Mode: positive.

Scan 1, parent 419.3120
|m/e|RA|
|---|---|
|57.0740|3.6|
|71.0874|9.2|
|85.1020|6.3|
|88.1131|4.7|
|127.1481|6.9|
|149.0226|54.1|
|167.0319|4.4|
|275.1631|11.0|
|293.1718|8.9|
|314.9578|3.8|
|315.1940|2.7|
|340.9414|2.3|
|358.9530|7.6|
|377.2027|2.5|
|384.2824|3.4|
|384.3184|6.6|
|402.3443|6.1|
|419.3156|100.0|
Low-mass fragments fit 127.1481 C9H19+, 88.1131 C5H14N+, 85.1020 C6H13+. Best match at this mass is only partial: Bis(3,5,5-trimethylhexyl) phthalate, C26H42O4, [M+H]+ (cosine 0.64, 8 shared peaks). tR 16.0 min.

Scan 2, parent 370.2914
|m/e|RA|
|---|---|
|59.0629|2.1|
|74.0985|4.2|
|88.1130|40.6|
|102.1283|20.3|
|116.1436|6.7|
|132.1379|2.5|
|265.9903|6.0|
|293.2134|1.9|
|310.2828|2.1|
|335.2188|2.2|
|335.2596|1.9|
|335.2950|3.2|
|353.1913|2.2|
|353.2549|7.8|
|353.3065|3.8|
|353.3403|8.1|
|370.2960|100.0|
Low-mass fragments fit 132.1379 C7H18NO+, 116.1436 C7H18N+, 102.1283 C6H16N+, 88.1130 C5H14N+. tR 14.8 min.

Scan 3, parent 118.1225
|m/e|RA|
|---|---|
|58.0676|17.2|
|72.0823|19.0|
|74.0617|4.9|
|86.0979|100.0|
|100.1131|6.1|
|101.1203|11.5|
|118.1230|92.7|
Tentative composition C6H16NO+. The call may need more than this one scan. tR 17.8 min.

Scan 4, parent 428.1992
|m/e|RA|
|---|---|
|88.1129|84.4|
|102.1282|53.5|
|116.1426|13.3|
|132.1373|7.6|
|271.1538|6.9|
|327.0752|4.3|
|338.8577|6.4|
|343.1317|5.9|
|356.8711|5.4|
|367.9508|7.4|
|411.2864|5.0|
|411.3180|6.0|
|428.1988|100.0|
Low-mass fragments fit 132.1373 C7H18NO+, 116.1426 C7H18N+, 102.1282 C6H16N+, 88.1129 C5H14N+. tR 16.2 min.

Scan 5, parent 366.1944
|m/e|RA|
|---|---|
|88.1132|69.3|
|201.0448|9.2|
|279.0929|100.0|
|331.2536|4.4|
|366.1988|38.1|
Low-mass fragments fit 88.1132 C5H14N+. Formula candidates: C25H24N3+, score 0.13. tR 15.9 min.

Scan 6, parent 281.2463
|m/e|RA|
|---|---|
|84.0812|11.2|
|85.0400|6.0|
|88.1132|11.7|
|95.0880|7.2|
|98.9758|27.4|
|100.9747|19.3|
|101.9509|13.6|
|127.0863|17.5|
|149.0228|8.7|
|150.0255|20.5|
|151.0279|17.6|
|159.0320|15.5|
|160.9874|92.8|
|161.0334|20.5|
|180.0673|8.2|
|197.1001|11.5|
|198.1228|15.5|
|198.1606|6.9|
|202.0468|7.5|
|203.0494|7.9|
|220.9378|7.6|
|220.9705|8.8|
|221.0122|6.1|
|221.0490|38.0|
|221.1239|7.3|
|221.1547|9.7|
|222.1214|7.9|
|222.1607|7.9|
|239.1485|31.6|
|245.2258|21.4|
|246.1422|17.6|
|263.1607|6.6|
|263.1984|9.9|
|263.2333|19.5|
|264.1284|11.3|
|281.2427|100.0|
Losses from the precursor: 2 H2O to 245.2258. tR 15.2 min.

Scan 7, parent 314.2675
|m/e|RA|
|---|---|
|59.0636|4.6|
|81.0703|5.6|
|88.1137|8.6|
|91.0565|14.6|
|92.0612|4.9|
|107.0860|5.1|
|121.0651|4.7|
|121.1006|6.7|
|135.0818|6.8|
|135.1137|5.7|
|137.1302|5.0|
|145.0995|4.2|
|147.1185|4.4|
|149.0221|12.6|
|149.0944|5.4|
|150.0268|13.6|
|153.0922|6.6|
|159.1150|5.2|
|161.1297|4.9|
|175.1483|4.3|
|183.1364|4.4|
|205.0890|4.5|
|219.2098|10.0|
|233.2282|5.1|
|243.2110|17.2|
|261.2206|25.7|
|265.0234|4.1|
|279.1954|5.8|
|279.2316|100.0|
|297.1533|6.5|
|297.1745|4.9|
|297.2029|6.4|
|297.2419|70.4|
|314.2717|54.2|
Losses from the precursor: NH3 to 297.2419, H2O + NH3 to 279.2316. Formula candidates: C18H36NO3+, score 0.91. Under C18H36NO3+: fragments: 297.2419 C18H33O3+, 279.2316 C18H31O2+, 261.2206 C18H29O+, 243.2110 C18H27+, 219.2098 C16H27+, 121.1006 C9H13+, 121.0651 C8H9O+, 107.0860 C8H11+, 81.0703 C6H9+. tR 17.9 min.

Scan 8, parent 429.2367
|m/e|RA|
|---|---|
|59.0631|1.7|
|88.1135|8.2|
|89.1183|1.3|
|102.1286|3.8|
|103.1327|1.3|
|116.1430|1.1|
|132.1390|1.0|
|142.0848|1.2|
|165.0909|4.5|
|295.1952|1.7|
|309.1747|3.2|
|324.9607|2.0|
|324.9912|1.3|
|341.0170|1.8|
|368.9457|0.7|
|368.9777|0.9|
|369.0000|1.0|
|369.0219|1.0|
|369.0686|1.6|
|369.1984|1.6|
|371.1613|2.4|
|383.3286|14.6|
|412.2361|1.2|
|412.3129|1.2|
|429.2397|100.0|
Low-mass fragments fit 132.1390 C7H18NO+, 116.1430 C7H18N+, 102.1286 C6H16N+. tR 16.3 min.

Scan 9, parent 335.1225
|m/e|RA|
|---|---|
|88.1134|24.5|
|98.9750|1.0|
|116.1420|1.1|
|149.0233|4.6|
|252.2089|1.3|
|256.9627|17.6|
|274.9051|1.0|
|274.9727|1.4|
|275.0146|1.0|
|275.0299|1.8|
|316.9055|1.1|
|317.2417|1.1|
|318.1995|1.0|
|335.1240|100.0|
Tentative composition C19H20NaO4+. Another ion of the same compound would help confirm this. tR 17.7 min.

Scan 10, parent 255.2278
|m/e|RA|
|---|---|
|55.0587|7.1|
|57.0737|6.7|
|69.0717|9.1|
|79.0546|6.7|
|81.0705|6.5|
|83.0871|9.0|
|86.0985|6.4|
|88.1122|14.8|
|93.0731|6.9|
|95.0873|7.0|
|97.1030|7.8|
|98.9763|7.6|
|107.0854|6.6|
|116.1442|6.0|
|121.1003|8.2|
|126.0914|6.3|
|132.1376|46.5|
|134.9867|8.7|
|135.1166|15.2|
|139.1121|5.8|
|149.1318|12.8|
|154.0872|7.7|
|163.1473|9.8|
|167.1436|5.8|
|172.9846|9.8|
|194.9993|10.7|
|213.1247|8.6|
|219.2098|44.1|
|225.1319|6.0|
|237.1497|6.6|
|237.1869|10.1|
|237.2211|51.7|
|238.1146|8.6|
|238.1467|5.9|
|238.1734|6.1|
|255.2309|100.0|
No annotation. tR 16.4 min.

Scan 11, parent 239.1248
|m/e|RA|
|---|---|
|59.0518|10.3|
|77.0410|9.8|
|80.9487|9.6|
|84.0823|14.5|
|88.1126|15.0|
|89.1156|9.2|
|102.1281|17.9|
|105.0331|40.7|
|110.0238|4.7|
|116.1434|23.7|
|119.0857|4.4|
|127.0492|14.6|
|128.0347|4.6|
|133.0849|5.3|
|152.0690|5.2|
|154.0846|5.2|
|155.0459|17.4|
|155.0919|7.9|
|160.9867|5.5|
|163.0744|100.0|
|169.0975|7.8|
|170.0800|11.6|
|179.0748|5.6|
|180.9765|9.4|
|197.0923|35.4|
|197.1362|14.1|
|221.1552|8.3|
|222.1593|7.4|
Unassigned. tR 14.9 min.

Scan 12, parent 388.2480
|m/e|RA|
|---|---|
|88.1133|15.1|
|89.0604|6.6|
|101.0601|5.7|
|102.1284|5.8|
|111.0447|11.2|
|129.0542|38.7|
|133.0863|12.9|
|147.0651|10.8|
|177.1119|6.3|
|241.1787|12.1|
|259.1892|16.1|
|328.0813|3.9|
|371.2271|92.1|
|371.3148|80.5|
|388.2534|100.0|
Low-mass fragments fit 133.0863 C6H13O3+, 111.0447 C6H7O2+, 102.1284 C6H16N+, 89.0604 C4H9O2+. tR 17.5 min.

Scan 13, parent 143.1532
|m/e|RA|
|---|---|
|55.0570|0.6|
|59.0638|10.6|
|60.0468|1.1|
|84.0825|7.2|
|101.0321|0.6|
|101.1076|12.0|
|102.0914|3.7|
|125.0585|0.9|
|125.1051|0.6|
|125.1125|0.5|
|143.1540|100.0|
Tentative composition C8H19N2+. The call may need more than this one scan. tR 17.8 min.

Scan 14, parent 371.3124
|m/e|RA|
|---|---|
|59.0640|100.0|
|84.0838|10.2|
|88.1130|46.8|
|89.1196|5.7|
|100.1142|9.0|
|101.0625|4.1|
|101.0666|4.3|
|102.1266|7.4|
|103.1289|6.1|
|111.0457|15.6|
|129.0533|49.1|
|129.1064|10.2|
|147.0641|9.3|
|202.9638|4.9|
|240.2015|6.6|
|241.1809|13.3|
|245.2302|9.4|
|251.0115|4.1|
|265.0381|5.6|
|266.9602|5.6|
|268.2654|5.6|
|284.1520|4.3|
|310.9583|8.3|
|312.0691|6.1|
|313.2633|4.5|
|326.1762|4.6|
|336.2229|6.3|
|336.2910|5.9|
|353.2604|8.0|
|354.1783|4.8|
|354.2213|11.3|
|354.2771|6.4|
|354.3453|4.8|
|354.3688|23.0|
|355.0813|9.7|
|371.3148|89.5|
Low-mass fragments fit 102.1266 C6H16N+, 88.1130 C5H14N+. tR 17.8 min.

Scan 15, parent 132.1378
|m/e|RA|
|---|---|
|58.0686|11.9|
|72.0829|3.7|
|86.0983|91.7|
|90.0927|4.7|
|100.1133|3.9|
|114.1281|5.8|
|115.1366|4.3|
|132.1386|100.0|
Tentative composition C7H18NO+. The call may need more than this one scan. Some main peaks are unassigned, so the spectrum may be mixed. tR 17.8 min.

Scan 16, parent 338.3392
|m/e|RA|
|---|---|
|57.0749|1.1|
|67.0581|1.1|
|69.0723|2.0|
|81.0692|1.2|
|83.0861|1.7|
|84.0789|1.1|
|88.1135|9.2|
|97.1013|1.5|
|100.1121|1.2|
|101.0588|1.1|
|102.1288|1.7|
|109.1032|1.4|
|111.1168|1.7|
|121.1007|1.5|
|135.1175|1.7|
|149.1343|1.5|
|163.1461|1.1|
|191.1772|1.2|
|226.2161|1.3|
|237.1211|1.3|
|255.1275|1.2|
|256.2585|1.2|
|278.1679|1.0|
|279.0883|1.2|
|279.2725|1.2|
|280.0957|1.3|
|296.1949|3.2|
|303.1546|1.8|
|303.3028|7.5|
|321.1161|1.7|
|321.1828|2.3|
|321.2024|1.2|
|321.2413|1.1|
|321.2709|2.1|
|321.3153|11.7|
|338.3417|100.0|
Tentative composition C22H44NO+. tR 17.0 min.

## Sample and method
Sample origin: Homo sapiens
Study design: Glioblastoma stem-like cells (GSC 8-11) were transduced with lentiviral shRNA against ACADM (two hairpins) or a scrambled control to see how lipid levels change when ACADM is knocked down. Each sample was split into four replicates for lipidomics.
Material: cultured cells
Genotype: scrambled shRNA control
Strain: GSC 8-11
Data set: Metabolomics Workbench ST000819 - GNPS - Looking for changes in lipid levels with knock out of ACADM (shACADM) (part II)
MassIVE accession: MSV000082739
